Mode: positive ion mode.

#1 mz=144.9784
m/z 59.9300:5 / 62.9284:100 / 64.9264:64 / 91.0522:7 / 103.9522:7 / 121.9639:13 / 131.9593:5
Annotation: Likely inorganic or metal-containing ion. It comes off at 13.0 min.

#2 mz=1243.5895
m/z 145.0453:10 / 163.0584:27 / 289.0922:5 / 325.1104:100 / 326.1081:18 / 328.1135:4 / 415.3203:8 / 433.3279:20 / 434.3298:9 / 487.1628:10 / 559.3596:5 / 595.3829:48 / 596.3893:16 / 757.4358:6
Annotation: Tentatively CC1CCC2(OC1)OC1CC3C4CCC5CC(OC6OC(CO)C(O)C(OC7OC(CO)C(OC8OC(CO)C(O)C(OC9OC(CO)C(O)C(O)C9O)C8OC8OC(CO)C(O)C(O)C8O)C(O)C7O)C6O)C(O)CC5(C)C4CCC3(C)C1C2C or a related isomer (C57H94O29, [M+H]+). It comes off at 5.6 min.
Ranked candidates for C57H94O29 [M+H]+: CC1=C(CCC(C)COC2OC(CO)C(O)C(O)C2O)OC2CC3C4CCC5CC(OC6OC(CO)C(OC7OC(CO)C(O)C(OC8OC(CO)C(O)C(O)C8O)C7OC7OC(CO)C(O)C(O)C7O)C(O)C6O)C(O)CC5(C)C4CCC3(C)C12: 0.07; CC1CCC2(OC1)OC1CC3C4CCC5CC(OC6OC(CO)C(O)C(OC7OC(CO)C(OC8OC(CO)C(O)C(OC9OC(CO)C(O)C(O)C9O)C8OC8OC(CO)C(O)C(O)C8O)C(O)C7O)C6O)C(O)CC5(C)C4CCC3(C)C1C2C: 0.06; CC1CCC2(OC1)OC1CC3C4CCC5CC(OC6OC(CO)C(OC7OC(CO)C(O)C(OC8OC(CO)C(O)C(OC9OC(CO)C(O)C(O)C9O)C8O)C7OC7OC(CO)C(O)C(O)C7O)C(O)C6O)C(O)CC5(C)C4CCC3(C)C1C2C: 0.03; not listed: 0.84
Assigned peaks: m/z 757.4358 C39H65O14+; m/z 433.3279 C27H45O4+; m/z 415.3203 C27H43O3+; m/z 289.0922 C12H17O8+; m/z 163.0584 C6H11O5+

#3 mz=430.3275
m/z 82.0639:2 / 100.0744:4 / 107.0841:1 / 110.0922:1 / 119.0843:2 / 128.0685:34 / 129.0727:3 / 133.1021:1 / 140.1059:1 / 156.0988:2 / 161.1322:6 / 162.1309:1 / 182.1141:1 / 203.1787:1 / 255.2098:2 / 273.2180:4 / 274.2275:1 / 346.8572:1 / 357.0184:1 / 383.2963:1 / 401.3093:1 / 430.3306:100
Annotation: Best ion formula, uncertain: C27H44NO3+. This scan alone may not settle the call. It comes off at 4.5 min.

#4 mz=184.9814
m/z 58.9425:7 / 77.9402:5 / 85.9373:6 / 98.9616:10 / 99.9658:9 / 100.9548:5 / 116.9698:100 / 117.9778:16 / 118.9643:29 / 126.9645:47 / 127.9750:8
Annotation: Likely inorganic or metal-containing ion. It comes off at 10.5 min.

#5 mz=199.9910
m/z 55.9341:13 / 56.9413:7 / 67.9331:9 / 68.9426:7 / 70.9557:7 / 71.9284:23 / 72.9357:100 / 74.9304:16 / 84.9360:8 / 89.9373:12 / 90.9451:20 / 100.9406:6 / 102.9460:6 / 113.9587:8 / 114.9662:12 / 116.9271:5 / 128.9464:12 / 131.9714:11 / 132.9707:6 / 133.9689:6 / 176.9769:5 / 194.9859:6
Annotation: Likely inorganic or metal-containing ion. It comes off at 13.6 min.

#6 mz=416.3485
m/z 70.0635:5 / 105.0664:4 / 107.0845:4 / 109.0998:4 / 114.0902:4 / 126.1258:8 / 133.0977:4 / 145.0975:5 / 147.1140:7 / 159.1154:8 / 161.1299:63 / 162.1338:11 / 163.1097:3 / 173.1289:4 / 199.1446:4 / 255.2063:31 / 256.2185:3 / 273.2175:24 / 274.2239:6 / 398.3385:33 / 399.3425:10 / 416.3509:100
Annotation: Best ion formula, uncertain: C27H46NO2+. This scan alone may not settle the call. Much of the strong signal is not assigned to this ion. It comes off at 5.3 min.

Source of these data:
Organism or sample type: Homo sapiens
Acquired on: maXis
Study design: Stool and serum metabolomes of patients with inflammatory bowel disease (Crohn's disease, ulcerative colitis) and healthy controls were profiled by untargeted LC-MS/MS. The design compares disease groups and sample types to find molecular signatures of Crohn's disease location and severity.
Material: feces
Clinical group: ulcerative colitis
Dataset: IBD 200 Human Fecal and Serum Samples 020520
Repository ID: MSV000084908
